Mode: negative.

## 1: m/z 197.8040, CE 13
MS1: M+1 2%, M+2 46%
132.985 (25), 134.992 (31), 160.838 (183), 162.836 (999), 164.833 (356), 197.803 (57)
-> Reads as inorganic or metal-containing ion. Confidence 0.80. Retention 475 s.

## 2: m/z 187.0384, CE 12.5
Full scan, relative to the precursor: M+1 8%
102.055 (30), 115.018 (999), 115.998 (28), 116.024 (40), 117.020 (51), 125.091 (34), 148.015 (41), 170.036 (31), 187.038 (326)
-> Formula candidates: C11H7O3- 0.94. The first would be C11H8O3 as [M-H]-. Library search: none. Retention 521 s.

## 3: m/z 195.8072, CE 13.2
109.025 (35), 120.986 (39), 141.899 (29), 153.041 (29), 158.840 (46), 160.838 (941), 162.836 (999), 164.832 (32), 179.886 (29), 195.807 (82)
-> Reads as inorganic or metal-containing ion. Confidence 0.80. Retention 465 s.

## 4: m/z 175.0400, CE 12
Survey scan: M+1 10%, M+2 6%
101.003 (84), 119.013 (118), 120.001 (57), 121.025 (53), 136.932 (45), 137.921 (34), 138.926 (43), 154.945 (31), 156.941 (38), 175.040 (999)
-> Ion formula probably C10H7O3-. This scan alone may not settle the call. Retention 547 s.

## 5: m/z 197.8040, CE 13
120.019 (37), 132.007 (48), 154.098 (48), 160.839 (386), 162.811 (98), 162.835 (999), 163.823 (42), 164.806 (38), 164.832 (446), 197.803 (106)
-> Reads as inorganic or metal-containing ion. Confidence 0.80. Retention 505 s.

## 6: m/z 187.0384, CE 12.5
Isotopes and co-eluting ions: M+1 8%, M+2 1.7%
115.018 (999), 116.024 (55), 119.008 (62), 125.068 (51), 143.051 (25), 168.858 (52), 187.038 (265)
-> Formula candidates: C11H7O3- 0.86. The first would be C11H8O3 as [M-H]-. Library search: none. Retention 554 s.

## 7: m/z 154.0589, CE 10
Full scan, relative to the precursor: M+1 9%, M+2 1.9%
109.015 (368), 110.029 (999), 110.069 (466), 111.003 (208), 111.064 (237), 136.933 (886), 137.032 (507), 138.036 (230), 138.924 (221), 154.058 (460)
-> Neutral losses: NH3 to 137.032, CO2 to 110.069. No confident formula. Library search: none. Retention 472 s.

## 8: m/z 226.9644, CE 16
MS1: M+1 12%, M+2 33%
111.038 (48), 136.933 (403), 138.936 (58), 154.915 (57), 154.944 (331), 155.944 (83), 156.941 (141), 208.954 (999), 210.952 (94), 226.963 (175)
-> Reads as inorganic or metal-containing ion. Confidence 0.80. Retention 548 s.

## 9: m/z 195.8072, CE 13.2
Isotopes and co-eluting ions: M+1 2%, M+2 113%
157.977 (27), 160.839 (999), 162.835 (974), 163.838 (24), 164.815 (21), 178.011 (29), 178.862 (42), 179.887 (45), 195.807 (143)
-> Reads as inorganic or metal-containing ion. Confidence 0.80. Retention 545 s.

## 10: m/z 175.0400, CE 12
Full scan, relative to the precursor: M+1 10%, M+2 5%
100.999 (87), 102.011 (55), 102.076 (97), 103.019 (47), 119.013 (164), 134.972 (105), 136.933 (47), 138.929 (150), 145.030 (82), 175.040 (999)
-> Ion formula probably C10H7O3-. This scan alone may not settle the call. Retention 487 s.

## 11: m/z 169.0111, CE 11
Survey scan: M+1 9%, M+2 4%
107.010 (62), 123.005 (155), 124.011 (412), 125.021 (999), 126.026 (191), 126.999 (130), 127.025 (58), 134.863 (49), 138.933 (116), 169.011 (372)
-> Neutral losses: CO2 to 125.021, CH2O2 to 123.005. No confident formula. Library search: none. Retention 433 s.

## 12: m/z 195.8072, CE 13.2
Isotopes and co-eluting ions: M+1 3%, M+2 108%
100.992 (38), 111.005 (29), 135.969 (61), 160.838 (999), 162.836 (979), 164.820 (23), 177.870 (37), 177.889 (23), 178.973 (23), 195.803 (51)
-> Reads as inorganic or metal-containing ion. Confidence 0.80. Retention 478 s.

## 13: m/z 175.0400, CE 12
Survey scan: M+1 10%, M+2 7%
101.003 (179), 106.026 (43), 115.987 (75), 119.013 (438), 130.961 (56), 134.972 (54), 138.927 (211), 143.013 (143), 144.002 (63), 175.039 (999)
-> Ion formula probably C10H7O3-. Retention 537 s.

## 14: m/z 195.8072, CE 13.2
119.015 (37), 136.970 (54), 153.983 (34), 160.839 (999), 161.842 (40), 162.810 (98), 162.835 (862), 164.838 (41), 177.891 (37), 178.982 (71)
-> Reads as inorganic or metal-containing ion. Confidence 0.80. Retention 571 s.

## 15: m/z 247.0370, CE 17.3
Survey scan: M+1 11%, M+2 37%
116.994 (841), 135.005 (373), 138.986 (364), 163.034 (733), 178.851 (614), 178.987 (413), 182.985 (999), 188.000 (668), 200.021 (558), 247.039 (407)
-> Formula candidates: C8H11N2O5S- 0.11. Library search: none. Retention 418 s.

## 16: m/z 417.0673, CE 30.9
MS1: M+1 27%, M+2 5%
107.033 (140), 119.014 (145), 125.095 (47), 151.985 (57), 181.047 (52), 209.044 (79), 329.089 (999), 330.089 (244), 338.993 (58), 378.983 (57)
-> Formula candidates: C18H17N4O4S2- 0.14. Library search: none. Retention 572 s.

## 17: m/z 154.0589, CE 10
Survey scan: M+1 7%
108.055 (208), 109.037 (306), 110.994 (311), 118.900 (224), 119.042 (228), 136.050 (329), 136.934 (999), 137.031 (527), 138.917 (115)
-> Neutral losses: CH3NO to 109.037. By mass alone: 108.055 C5H6N3-. No confident formula. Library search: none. Retention 481 s.

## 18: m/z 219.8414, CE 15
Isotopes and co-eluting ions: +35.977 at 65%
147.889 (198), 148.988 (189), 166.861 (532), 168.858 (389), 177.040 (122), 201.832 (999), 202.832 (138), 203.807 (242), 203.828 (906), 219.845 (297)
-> Reads as inorganic or metal-containing ion. Confidence 0.80. Retention 508 s.

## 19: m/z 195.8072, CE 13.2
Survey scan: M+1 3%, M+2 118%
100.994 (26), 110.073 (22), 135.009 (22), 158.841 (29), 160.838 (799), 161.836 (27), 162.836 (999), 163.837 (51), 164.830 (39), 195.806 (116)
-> Reads as inorganic or metal-containing ion. Confidence 0.80. Retention 514 s.

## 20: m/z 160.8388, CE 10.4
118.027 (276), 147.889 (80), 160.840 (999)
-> Reads as inorganic or metal-containing ion. This scan alone may not settle the call. Confidence 0.74. Retention 544 s.

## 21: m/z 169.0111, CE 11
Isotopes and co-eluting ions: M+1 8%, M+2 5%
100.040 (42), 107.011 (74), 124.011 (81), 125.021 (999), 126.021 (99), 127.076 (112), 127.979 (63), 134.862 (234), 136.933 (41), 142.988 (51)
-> Neutral losses: CO2 to 125.021. No confident formula. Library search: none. Retention 545 s.

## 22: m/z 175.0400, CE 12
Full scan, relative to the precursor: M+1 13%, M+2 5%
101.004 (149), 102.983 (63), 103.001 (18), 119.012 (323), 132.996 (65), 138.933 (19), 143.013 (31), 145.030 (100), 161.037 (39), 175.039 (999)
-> Ion formula probably C10H7O3-. This scan alone may not settle the call. Retention 423 s.

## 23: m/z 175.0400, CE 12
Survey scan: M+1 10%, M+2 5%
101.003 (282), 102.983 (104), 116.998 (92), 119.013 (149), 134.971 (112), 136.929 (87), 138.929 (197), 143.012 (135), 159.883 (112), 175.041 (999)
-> No confident formula. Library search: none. Retention 557 s.

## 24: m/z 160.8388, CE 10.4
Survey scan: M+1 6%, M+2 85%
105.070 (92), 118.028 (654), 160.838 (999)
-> Reads as inorganic or metal-containing ion. This scan alone may not settle the call. Confidence 0.75. Retention 534 s.

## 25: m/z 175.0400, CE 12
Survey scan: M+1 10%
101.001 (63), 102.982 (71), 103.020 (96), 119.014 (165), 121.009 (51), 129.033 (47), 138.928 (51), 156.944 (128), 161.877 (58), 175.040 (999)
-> Neutral losses: 3 H2O to 121.009. No confident formula. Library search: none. Retention 569 s.

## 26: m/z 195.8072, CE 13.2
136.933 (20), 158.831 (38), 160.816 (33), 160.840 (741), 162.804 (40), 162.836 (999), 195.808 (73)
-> Reads as inorganic or metal-containing ion. Confidence 0.80. Retention 527 s.

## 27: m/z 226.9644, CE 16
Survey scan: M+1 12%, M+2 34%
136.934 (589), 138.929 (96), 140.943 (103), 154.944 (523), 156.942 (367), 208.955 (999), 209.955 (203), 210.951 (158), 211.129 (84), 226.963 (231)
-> Reads as inorganic or metal-containing ion. Confidence 0.80. Retention 529 s.

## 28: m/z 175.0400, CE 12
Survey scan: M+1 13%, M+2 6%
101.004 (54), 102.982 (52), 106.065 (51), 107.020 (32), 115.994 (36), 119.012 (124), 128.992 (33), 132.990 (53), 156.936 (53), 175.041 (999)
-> No confident formula. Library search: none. Retention 436 s.

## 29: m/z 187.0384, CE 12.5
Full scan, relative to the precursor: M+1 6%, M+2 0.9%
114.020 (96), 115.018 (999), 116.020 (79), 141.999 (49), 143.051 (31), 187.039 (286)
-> Formula candidates: C11H7O3- 0.82. The first would be C11H8O3 as [M-H]-. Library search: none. Retention 542 s.

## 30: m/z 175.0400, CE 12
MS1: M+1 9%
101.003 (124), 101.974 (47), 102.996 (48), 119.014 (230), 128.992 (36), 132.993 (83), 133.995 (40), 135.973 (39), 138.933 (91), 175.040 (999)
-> Ion formula probably C10H7O3-. This scan alone may not settle the call. Retention 529 s.

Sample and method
Organism: Homo sapiens
Mass spectrometer: Agilent 6550 QTOF
Method: HILIC negative mode
Material: follicular fluid
Clinical group: unexplained infertility
Sample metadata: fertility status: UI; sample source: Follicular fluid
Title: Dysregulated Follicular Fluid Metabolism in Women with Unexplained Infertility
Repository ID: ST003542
